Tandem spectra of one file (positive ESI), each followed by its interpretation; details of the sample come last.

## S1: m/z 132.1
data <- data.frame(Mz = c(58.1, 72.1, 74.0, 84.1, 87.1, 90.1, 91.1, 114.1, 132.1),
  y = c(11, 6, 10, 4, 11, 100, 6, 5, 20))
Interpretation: Ion formula probably C4H10N3O2+. A better scan would help confirm this. Retention 36 s.
Possible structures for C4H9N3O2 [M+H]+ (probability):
Creatine, CN(CC(=O)O)C(=N)N (0.34)
other (0.66)

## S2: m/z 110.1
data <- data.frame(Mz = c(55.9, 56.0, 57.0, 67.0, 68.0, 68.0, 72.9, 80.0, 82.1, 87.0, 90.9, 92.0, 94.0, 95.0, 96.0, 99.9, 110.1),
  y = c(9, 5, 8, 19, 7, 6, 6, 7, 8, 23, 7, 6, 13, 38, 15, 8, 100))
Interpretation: Ion formula probably C6H8NO+. A better scan would help confirm this. Retention 40 s.
Possible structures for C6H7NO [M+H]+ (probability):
1-Methyl-2-pyridone, Cn1ccccc1=O (0.15)
6-methyl-1,4-oxazepine, CC1=COC=CN=C1 (0.05)
other (0.80)

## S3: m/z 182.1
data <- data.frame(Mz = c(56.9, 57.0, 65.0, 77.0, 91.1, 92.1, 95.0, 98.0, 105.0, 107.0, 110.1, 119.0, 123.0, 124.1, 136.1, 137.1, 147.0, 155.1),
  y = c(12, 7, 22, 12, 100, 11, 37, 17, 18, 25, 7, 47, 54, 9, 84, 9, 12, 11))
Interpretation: Likely Tyrosine, NC(Cc1ccc(O)cc1)C(=O)O (C9H11NO3, [M+H]+). Class: Carboxylic acids and derivatives. Retention 40 s.
Possible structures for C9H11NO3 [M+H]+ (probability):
Tyrosine, NC(Cc1ccc(O)cc1)C(=O)O (0.90)
other (0.10)

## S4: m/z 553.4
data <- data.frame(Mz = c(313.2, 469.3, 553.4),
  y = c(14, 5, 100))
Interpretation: [M+Na]+ of C30H58O5S; a weak lead is CCCCCCCCCCCCOC(=O)CCSCCC(=O)OCCCCCCC(O)CCCCC or something close to it. Another ion of the same compound would help confirm this. Retention 1441 s.

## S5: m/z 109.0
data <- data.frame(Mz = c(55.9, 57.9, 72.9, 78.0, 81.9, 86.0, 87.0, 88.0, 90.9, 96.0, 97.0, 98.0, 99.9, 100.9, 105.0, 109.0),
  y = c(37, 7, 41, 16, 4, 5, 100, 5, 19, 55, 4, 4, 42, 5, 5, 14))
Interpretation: Probably not a sample metabolite as such: iron adduct ion, FeC3H3N+. Retention 1512 s.

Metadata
Species: Homo sapiens
MS platform: impact II
Material: urine
Dose: Low concentration
Method: reversed-phase, positive mode
Project: MetaboLights MTBLS1572 - GNPS Comparison of Full-Scan, Data-Dependent, and Data-Independent Acquisition Modes in Liquid Chromatography-Mass Spectrometry Based Untargeted Metabolomics.
